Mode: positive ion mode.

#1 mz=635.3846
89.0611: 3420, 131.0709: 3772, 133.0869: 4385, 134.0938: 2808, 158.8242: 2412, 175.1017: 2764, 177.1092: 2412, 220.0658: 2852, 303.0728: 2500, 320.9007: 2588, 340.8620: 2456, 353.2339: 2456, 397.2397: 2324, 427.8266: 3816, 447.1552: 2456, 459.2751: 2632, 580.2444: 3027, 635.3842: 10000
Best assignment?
[M+H]+ of C28H58O15, probably HO-PEG14-OH, OCCOCCOCCOCCOCCOCCOCCOCCOCCOCCOCCOCCOCCOCCO. Some main peaks are unassigned, so the spectrum may be mixed. Retention 188 s.

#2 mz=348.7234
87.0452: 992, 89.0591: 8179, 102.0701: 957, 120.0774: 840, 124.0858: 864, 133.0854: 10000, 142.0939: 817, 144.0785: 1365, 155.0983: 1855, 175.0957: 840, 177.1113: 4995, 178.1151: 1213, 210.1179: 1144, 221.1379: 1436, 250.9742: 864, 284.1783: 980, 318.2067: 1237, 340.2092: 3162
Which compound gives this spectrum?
Fragments with one fitting formula: 89.0591 C4H9O2+, 87.0452 C4H7O2+. Possible markers: 89.0591 (polyethylene glycol unit). Retention 190 s.

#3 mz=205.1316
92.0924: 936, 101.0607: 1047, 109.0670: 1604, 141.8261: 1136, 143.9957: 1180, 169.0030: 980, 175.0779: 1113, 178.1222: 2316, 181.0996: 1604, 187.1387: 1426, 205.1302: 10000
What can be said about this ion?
Tentative composition C10H18N2NaO+. This scan alone may not settle the call. Retention 200 s.

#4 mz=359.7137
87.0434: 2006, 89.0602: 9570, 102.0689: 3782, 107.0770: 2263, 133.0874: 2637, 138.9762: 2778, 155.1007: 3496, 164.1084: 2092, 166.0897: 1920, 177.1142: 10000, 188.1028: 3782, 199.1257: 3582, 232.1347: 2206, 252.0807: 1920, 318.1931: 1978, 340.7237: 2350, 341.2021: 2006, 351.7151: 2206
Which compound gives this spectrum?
Fragments with one fitting formula: 89.0602 C4H9O2+, 87.0434 C4H7O2+. Possible markers: 89.0602 (polyethylene glycol unit). Retention 192 s.

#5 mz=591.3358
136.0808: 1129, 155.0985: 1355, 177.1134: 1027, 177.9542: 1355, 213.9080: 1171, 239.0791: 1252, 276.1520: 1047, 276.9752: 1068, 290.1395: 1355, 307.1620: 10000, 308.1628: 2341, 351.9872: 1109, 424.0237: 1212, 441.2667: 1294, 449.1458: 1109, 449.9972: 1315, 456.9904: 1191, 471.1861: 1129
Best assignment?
Ion C28H48N4NaO8+, likely [2M+Na]+ of C14H24N2O4; structure open. Another ion of the same compound would help confirm this. Estimated probability 0.88. Retention 219 s.
Fragment ions: 276.1520 C9H23N3NaO5+; 290.1395 C16H20NO4+

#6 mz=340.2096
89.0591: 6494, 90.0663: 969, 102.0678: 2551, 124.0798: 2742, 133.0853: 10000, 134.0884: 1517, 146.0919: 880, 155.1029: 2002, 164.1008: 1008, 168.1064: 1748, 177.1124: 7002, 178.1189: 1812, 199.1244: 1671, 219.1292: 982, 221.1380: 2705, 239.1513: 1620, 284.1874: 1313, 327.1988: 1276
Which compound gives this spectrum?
Candidate ion formulas, none certain: C18H30NO5+ 0.09. Fragments with one fitting formula: 89.0591 C4H9O2+. Possible markers: 89.0591 (polyethylene glycol unit). Retention 190 s.

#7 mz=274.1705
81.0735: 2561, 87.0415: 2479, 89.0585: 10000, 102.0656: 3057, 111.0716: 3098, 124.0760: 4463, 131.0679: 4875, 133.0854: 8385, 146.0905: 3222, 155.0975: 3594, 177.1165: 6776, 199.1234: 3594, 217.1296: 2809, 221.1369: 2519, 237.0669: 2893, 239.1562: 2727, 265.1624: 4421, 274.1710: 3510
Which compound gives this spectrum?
Fragments with one fitting formula: 89.0585 C4H9O2+. Possible markers: 89.0585 (polyethylene glycol unit). Retention 178 s.

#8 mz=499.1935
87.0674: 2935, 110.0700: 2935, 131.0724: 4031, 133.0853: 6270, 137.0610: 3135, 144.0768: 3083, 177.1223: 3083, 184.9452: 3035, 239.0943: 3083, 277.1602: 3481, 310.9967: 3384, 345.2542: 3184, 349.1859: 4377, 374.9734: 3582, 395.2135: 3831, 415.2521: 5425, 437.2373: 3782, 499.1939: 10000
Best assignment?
The ion is C25H32NaO9+. Another ion of the same compound would help confirm this. Some main peaks are unassigned, so the spectrum may be mixed. Retention 200 s.

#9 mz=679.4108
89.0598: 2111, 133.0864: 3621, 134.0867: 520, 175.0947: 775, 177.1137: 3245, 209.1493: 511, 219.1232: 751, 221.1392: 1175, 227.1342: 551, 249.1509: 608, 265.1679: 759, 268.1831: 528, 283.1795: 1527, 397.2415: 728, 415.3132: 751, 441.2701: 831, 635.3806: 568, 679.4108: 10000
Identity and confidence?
[M+H]+ of C30H62O16, probably HO-PEG15-OH, OCCOCCOCCOCCOCCOCCOCCOCCOCCOCCOCCOCCOCCOCCOCCO. Retention 189 s.

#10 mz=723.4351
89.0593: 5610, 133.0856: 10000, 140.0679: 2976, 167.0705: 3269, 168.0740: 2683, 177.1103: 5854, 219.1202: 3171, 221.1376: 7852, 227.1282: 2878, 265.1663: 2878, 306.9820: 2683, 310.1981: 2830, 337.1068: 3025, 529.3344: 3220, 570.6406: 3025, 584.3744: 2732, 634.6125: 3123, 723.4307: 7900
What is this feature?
[M+H]+ of C32H66O17, probably HO-PEG16-OH, OCCOCCOCCOCCOCCOCCOCCOCCOCCOCCOCCOCCOCCOCCOCCOCCO. Estimated probability 0.79. Retention 194 s.
Chance of each structure for C32H66O17 [M+H]+: HO-PEG16-OH, OCCOCCOCCOCCOCCOCCOCCOCCOCCOCCOCCOCCOCCOCCOCCOCCO, p=79%; none of these, p=21%
Fragment ions: 89.0593 C4H9O2+; 133.0856 C6H13O3+; 167.0705 C9H11O3+; 177.1103 C8H17O4+; 221.1376 C10H21O5+; 227.1282 C12H19O4+; 265.1663 C12H25O6+; 337.1068 C20H17O5+; 723.4307 precursor

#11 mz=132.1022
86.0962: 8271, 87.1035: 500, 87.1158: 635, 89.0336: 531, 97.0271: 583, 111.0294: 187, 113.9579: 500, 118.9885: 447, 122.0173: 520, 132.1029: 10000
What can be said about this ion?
[M+H]+ of C6H13NO2; a weak lead is Leucine, CC(C)CC(N)C(=O)O or something close to it. This scan alone may not settle the call. Estimated probability 0.57. Retention 192 s.
Chance of each structure for C6H13NO2 [M+H]+: Leucine, CC(C)CC(N)C(=O)O, p=57%; Isoleucine, CCC(C)C(N)C(=O)O, p=6%; none of these, p=37%
Fragment ions: 86.0962 C5H12N+ (loss of CH2O2); 132.1029 precursor

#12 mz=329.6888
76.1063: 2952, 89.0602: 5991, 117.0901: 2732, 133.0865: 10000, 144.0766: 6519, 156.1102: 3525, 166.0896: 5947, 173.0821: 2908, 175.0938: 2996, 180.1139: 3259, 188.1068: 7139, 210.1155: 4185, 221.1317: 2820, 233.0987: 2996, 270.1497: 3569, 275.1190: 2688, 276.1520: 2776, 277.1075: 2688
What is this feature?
Fragments with one fitting formula: 89.0602 C4H9O2+. Possible markers: 89.0602 (polyethylene glycol unit). Retention 187 s.

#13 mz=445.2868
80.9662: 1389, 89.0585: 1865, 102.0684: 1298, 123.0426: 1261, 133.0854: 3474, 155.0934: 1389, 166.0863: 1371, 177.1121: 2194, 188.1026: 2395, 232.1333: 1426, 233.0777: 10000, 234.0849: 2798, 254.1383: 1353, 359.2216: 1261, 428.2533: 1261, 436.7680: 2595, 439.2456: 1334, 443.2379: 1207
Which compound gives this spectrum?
Fragments with one fitting formula: 89.0585 C4H9O2+. Possible markers: 89.0585 (polyethylene glycol unit). Retention 203 s.

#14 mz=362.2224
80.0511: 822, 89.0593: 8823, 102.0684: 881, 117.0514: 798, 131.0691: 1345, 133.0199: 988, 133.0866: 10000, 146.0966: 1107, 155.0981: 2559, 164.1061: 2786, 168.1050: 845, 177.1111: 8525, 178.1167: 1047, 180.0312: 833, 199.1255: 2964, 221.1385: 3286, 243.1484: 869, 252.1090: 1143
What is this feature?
Fragments with one fitting formula: 146.0966 C10H12N+, 89.0593 C4H9O2+. Possible markers: 89.0593 (polyethylene glycol unit). Retention 193 s.

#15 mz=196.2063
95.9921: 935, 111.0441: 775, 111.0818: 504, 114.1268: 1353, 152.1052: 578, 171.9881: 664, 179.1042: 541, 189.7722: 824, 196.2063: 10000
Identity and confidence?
[M+H]+ of C13H25N, probably N,N-Dicyclohexylmethylamine, CN(C1CCCCC1)C1CCCCC1. Retention 180 s.

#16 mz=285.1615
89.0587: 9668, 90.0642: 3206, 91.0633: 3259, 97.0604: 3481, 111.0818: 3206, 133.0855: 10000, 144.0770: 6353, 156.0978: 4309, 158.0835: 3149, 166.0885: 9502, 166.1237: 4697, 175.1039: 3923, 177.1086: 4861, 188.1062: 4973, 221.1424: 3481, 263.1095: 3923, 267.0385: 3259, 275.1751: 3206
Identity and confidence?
Fragments with one fitting formula: 166.1237 C10H16NO+, 111.0818 C7H11O+, 89.0587 C4H9O2+. Possible markers: 89.0587 (polyethylene glycol unit). Retention 177 s.

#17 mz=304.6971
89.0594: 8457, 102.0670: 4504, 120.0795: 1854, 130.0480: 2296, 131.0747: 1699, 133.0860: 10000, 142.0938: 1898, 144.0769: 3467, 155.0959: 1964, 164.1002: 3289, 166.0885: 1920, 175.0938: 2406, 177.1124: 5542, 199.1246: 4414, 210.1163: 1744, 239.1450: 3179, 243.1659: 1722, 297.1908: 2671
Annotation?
Fragments with one fitting formula: 89.0594 C4H9O2+. Possible markers: 89.0594 (polyethylene glycol unit). Retention 182 s.

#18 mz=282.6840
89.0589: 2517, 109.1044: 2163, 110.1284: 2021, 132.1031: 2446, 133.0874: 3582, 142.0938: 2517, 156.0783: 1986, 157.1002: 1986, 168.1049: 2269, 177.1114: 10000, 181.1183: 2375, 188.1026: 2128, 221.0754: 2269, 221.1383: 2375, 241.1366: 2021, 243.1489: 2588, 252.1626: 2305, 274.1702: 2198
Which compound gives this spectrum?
Unknown. Retention 178 s.

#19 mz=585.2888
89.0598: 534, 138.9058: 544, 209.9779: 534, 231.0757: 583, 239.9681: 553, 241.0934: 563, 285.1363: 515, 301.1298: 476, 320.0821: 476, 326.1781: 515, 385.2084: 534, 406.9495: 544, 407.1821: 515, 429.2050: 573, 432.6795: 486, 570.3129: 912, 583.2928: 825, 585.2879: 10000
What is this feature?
Tentative composition C24H50KO13+. Another ion of the same compound would help confirm this. Retention 178 s.

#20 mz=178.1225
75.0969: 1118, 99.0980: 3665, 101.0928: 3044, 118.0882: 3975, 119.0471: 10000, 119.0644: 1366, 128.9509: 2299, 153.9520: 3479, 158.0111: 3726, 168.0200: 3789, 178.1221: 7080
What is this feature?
The ion is C11H16NO+. This scan alone may not settle the call. Some main peaks are unassigned, so the spectrum may be mixed. Retention 219 s.

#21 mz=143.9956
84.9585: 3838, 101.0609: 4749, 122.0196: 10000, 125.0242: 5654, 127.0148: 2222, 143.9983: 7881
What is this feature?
Unassigned. Retention 215 s.

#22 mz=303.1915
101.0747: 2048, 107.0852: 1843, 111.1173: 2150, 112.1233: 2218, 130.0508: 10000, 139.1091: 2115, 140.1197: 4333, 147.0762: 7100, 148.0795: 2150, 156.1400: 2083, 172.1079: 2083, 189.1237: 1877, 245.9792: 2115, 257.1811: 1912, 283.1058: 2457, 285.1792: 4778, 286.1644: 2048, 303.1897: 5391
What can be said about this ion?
Ion C14H27N2O5+, likely [M+H]+ of C14H26N2O5; structure open. Likely class: Carboxylic acids and derivatives. Estimated probability 0.76. Retention 195 s.
Fragment ions: 107.0852 C8H11+ (loss of C6H16N2O5); 111.1173 C8H15+ (loss of C6H12N2O5); 130.0508 C5H8NO3+ (loss of C9H19NO2); 147.0762 C5H11N2O3+ (loss of C9H16O2); 189.1237 C8H17N2O3+ (loss of C6H10O2); 285.1792 C14H25N2O4+ (loss of H2O); 286.1644 C14H24NO5+ (loss of NH3); 303.1897 precursor

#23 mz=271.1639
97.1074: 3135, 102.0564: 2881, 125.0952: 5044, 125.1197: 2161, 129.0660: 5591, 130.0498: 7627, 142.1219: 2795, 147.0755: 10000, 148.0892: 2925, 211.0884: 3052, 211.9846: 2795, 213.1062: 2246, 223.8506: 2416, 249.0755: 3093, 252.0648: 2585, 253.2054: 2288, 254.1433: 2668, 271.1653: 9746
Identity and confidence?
Tentative composition C13H23N2O4+. Retention 195 s.

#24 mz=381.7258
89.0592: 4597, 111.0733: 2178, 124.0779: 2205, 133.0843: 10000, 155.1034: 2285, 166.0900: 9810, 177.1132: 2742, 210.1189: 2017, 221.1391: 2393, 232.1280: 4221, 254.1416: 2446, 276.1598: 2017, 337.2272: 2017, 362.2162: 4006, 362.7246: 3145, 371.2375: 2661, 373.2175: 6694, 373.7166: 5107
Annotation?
Fragments with one fitting formula: 89.0592 C4H9O2+. Possible markers: 89.0592 (polyethylene glycol unit). Retention 195 s.

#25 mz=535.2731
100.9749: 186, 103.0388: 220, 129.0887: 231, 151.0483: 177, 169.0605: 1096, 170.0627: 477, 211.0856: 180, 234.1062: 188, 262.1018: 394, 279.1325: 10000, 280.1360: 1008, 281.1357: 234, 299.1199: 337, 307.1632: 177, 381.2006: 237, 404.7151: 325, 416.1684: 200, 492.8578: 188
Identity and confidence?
Tentative composition C24H40N4NaO8+. Estimated probability 0.80. Retention 174 s.
Fragment ions: 169.0605 C7H9N2O3+

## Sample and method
Source: Homo sapiens
Instrument: maXis
Study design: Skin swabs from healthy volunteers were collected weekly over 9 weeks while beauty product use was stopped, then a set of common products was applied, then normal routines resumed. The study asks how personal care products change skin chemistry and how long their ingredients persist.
Sample metadata: time: week 6; material: skin swab, Armpit; treatment: common beauty products applied; clinical group: healthy; method: C18 positive ESI, maXis Q-TOF
Project: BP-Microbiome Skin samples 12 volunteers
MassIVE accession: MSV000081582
